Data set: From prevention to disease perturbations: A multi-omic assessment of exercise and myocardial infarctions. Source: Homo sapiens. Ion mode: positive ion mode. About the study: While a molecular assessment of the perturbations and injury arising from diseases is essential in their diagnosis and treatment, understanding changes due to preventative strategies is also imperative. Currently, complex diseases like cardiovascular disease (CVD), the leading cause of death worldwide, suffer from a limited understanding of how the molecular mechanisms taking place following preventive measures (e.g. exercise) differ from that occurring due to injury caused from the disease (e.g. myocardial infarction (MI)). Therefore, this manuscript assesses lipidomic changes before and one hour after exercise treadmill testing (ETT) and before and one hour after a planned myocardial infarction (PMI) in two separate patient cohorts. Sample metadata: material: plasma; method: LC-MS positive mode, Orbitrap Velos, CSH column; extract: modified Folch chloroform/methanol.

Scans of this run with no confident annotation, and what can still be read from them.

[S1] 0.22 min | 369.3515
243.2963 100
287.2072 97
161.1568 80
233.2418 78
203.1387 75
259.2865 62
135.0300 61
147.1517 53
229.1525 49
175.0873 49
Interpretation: Composition C27H45+; not identified further. This scan alone may not settle the call. Much of the strong signal is not assigned to this ion.

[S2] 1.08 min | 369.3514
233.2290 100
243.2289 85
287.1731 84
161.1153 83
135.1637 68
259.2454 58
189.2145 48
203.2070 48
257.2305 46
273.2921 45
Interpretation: Composition C27H45+; not identified further. This scan alone may not settle the call. Much of the strong signal is not assigned to this ion.

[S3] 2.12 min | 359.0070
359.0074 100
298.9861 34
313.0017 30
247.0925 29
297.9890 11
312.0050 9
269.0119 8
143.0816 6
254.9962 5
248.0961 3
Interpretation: Losses from the precursor: CH2O2 to 313.0017, C2H4O2 to 298.9861. Fragments with one fitting formula: 143.0816 C6H11N2O2+.

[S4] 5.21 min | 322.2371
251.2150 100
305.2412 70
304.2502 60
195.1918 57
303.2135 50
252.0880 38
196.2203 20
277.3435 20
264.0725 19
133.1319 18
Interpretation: Ion formula probably C19H32NO3+. Much of the strong signal is not assigned to this ion.

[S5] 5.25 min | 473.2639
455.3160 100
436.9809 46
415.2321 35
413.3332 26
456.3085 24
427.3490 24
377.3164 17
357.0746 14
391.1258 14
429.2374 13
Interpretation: Ion formula probably C26H37N2O6+. This scan alone may not settle the call. Much of the strong signal is not assigned to this ion.

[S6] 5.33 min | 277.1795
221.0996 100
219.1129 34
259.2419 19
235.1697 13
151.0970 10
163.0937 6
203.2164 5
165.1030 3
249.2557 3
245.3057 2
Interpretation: Ion formula probably C17H25O3+. Another ion of the same compound would help confirm this. Much of the strong signal is not assigned to this ion.

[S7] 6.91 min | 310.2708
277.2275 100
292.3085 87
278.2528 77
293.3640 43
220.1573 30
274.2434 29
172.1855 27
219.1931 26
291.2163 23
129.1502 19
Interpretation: Ion formula probably C17H37NNaO2+. Another ion of the same compound would help confirm this.

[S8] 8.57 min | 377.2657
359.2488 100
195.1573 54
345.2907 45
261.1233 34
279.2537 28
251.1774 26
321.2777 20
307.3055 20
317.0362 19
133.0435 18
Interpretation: Composition C21H38NaO4+; not identified further. Another ion of the same compound would help confirm this.

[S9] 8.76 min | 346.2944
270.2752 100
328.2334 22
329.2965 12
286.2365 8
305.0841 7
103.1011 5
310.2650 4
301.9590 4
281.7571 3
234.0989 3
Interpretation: Ion formula probably C19H40NO4+.

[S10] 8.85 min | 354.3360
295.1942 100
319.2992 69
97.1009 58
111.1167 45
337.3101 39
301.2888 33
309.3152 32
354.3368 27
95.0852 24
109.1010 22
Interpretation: Likely formula C22H43NO2 ([M+H]+, ion C22H44NO2+).
Peaks:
  95.0852 C7H11+
  97.1009 C7H13+
  109.1010 C8H13+
  111.1167 C8H15+
  301.2888 C22H37+ loss of 2 H2O + NH3
  309.3152 C21H41O+ loss of CH3NO
  319.2992 C22H39O+ loss of H2O + NH3
  337.3101 C22H41O2+ loss of NH3
  354.3368 precursor

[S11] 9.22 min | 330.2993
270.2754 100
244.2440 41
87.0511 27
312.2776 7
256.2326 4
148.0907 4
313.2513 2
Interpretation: Ion formula probably C19H40NO3+. Much of the strong signal is not assigned to this ion.

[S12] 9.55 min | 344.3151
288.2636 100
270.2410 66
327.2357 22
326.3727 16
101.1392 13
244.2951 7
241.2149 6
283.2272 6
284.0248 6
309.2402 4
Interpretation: Composition C20H42NO3+; not identified further.

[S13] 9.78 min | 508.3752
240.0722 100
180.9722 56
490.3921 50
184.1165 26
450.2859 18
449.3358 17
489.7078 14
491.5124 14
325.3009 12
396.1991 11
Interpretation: Ion formula probably C26H55NO6P+. This scan alone may not settle the call.

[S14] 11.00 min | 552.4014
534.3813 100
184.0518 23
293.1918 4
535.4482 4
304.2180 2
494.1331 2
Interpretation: Ion formula probably C28H59NO7P+. Much of the strong signal is not assigned to this ion.

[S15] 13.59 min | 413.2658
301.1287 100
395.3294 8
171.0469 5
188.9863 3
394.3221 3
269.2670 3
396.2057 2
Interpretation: Ion formula probably C24H38NaO4+. This scan alone may not settle the call.

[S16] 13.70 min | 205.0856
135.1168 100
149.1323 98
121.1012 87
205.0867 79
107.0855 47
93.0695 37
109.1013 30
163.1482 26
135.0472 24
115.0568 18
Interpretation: Composition C12H13O3+; not identified further.

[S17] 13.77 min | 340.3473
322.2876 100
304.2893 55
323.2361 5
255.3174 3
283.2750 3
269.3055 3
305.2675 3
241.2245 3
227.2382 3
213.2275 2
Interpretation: Ion formula probably C22H44NO+. What was isolated is the M+2 isotope of that ion.

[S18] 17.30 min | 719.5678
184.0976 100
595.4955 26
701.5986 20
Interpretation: A weak lead: PE O-34:2, C39H76NO7P, [M+NH4]+.
Peaks:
  184.0976 C9H14NO3+

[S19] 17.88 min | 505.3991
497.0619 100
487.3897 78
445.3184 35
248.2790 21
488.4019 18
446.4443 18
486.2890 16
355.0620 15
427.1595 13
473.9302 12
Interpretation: Ion formula probably C30H53N2O4+.

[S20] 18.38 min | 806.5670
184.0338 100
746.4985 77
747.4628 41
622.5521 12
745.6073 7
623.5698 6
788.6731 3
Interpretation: Ion formula probably C46H81NO8P+. This scan alone may not settle the call. Much of the strong signal is not assigned to this ion.

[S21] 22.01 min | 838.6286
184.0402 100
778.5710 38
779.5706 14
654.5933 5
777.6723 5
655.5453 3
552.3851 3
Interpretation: Ion formula probably C48H89NO8P+. This scan alone may not settle the call.

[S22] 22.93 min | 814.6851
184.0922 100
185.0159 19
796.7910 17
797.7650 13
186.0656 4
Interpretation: Ion formula probably C47H94N2O6P+. What was isolated is the M+1 isotope of that ion.

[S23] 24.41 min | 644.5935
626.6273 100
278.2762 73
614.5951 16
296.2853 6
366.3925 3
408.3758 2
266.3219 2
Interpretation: Composition C40H79NNaO3+; not identified further. Another ion of the same compound would help confirm this. Much of the strong signal is not assigned to this ion.

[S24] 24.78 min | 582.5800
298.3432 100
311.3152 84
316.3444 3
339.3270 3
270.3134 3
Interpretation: Ion formula probably C37H76NO3+. This scan alone may not settle the call.

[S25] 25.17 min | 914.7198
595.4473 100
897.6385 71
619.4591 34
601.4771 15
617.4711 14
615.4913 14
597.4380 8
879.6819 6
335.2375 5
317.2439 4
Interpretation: Ion formula probably C59H96NO6+.

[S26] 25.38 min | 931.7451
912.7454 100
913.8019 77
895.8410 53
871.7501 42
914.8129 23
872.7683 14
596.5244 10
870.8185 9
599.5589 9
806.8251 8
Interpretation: Ion formula probably C52H104N2O9P+.

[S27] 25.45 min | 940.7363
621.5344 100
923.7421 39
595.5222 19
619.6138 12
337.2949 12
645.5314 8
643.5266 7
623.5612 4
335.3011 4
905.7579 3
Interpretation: Ion formula probably C61H98NO6+.
Peaks:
  595.5222 C44H67+
  621.5344 C38H71NO5+•
  623.5612 C39H75O5+

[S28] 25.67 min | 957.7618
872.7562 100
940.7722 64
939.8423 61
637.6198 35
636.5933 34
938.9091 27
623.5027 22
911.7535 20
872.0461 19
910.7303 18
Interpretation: Ion formula probably C61H101N2O6+. Another ion of the same compound would help confirm this.

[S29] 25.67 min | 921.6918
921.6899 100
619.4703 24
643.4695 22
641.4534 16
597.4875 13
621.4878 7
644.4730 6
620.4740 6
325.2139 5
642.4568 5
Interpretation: Ion formula probably C59H94NaO6+.
Peaks:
  325.2139 C20H30NaO2+
  597.4875 C39H65O4+
  621.4878 C41H65O4+
  641.4534 C41H62NaO4+
  921.6899 precursor

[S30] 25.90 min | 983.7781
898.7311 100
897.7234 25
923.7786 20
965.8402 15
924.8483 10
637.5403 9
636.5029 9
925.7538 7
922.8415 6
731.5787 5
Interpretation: Ion formula probably C63H103N2O6+. Another ion of the same compound would help confirm this.
Peaks:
  637.5403 C39H73O6+
  897.7234 C62H93N2O2+ loss of CH10O4
  898.7311 C62H94N2O2+•

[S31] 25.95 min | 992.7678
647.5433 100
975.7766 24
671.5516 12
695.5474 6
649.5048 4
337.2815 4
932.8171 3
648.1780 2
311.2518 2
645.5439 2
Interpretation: Ion formula probably C65H102NO6+.
Peaks:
  647.5433 C47H69N+•

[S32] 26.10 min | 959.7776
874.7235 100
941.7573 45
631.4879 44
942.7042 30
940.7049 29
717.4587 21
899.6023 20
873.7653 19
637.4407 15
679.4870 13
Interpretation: Ion formula probably C61H103N2O6+. Another ion of the same compound would help confirm this.

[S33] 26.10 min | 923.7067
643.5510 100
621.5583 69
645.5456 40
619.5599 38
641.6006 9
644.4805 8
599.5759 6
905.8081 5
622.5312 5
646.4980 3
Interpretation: Ion formula probably C59H96NaO6+. Another ion of the same compound would help confirm this.

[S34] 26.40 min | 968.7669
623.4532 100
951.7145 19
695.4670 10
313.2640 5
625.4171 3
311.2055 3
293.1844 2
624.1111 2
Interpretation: Ion formula probably C63H102NO6+.
Peaks:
  623.4532 C39H61NO5+•
